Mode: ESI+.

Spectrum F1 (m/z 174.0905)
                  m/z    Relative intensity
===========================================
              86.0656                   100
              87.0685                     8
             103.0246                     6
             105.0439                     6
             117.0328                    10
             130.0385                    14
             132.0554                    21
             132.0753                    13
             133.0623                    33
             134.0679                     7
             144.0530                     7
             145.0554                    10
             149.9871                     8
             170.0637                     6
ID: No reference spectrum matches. Formula: undetermined. By mass alone: 132.0554 C7H6N3+, 105.0439 C6H5N2+. RT = 2.5 min

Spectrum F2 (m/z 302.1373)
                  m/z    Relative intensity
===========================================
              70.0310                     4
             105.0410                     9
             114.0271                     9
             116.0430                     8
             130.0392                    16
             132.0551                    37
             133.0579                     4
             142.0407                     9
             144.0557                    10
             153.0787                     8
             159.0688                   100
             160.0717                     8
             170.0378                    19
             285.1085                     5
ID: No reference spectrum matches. Formula: undetermined. By mass alone: 132.0551 C7H6N3+, 130.0392 C7H4N3+. RT = 2.6 min

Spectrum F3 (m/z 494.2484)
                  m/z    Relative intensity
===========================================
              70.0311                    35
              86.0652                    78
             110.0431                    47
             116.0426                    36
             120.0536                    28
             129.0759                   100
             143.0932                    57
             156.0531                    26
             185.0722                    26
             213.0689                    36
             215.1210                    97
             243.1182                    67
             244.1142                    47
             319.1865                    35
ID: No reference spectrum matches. Formula: undetermined. RT = 2.5 min

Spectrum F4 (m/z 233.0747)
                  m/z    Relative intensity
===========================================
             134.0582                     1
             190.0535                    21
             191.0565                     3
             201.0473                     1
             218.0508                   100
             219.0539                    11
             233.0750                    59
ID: Best ion formula, uncertain: C12H13N2OS+. Confidence 0.61. RT = 2.5 min.
Chance of each structure for C12H12N2OS [M+H]+: 3-(4-methoxyphenyl)-5,6-dihydroimidazo[2,1-b][1,3]thiazole, COc1ccc(C2=CSC3=NCCN23)cc1 (0.10); 4-(4-methoxyphenyl)-2-(methylthio)pyrimidine, COc1ccc(-c2ccnc(SC)n2)cc1 (0.05); other (0.85)
Peak formulas, by exact mass: 233.0750: C12H13N2OS+ precursor; 218.0508: C11H10N2OS+•

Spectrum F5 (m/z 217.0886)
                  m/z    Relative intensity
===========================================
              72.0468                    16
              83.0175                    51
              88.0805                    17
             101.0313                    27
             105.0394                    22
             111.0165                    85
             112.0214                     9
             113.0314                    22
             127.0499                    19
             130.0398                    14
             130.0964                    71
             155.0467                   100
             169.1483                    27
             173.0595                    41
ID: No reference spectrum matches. Formula: undetermined. RT = 2.8 min

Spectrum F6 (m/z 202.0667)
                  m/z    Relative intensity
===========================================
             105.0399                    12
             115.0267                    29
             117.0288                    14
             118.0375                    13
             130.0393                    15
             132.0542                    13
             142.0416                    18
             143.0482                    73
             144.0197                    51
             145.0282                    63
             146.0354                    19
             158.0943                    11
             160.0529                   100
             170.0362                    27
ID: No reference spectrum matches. Formula: undetermined. RT = 2.6 min

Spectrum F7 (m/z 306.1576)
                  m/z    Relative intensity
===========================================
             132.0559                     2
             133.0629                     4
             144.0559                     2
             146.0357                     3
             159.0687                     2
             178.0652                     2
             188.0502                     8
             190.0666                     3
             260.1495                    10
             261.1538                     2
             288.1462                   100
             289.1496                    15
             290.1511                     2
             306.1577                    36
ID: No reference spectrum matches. Ranked ion formulas (unconfirmed): C12H25N3O4P+ (score 0.10, explains 64%). Precursor loses H2O to 288.1462. RT = 2.4 min

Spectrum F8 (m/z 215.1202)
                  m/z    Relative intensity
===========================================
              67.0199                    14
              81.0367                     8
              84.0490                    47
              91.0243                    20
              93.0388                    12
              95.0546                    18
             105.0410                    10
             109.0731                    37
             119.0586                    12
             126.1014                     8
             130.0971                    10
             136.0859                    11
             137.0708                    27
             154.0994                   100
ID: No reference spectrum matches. Formula: undetermined. RT = 2.7 min

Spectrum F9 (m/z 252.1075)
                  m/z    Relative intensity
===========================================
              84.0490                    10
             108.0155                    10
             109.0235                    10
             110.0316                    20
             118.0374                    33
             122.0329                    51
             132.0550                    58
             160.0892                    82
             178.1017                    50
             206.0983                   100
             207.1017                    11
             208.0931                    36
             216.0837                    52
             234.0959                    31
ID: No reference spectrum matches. Formula: undetermined. Precursor loses H2O to 234.0959. By mass alone: 132.0550 C7H6N3+. RT = 2.6 min

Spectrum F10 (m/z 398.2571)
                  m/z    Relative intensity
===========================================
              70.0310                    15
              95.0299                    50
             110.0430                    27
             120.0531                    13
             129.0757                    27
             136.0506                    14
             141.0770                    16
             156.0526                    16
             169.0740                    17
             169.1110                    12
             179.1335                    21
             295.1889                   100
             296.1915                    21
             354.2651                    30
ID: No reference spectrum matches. Formula: undetermined. Precursor loses CO2 to 354.2651. By mass alone: 141.0770 C5H9N4O+. RT = 2.7 min

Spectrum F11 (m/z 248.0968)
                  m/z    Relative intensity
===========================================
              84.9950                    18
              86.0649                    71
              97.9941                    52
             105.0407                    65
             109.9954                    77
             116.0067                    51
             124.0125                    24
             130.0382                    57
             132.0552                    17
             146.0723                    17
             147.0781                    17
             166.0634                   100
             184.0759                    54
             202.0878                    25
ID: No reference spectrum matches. Formula: undetermined. By mass alone: 132.0552 C7H6N3+. RT = 2.4 min

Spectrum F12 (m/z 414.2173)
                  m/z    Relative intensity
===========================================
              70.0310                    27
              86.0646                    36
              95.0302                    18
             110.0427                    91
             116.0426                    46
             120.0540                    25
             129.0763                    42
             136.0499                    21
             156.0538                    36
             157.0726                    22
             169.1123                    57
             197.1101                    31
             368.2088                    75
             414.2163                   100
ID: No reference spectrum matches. Formula: undetermined. RT = 2.6 min

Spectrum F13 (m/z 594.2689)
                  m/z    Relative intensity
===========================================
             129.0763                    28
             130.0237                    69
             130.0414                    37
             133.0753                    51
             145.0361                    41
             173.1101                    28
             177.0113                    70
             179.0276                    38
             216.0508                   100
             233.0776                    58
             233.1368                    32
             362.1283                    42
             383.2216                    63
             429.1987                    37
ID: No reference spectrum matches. Formula: undetermined. By mass alone: 133.0753 C8H9N2+. RT = 2.6 min

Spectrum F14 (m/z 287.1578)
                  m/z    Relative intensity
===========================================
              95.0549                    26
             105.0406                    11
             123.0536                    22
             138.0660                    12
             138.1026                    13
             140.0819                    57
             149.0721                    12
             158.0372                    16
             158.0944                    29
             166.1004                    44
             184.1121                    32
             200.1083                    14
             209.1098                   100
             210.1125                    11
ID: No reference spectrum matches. Formula: undetermined. Precursor loses C6H6 to 209.1098. By mass alone: 138.0660 C6H8N3O+. RT = 2.7 min

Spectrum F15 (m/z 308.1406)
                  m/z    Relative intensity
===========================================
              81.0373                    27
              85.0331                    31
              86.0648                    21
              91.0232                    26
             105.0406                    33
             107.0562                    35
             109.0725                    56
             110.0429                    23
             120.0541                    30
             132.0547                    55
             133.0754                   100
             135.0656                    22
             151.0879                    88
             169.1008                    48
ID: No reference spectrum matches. Formula: undetermined. By mass alone: 169.1008 C13H13+, 133.0754 C8H9N2+, 132.0547 C7H6N3+. RT = 2.6 min

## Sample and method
Organism: Chlorophyllum rachodes
Mass spectrometer: impact HD
Study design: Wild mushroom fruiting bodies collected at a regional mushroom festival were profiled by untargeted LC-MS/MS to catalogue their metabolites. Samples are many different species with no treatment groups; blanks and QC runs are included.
Material: mushroom fruiting body tissue
Extract: methanol
Setting: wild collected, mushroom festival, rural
Dataset: Mount Pisgah Mushrooms 2019 Samples
Accession: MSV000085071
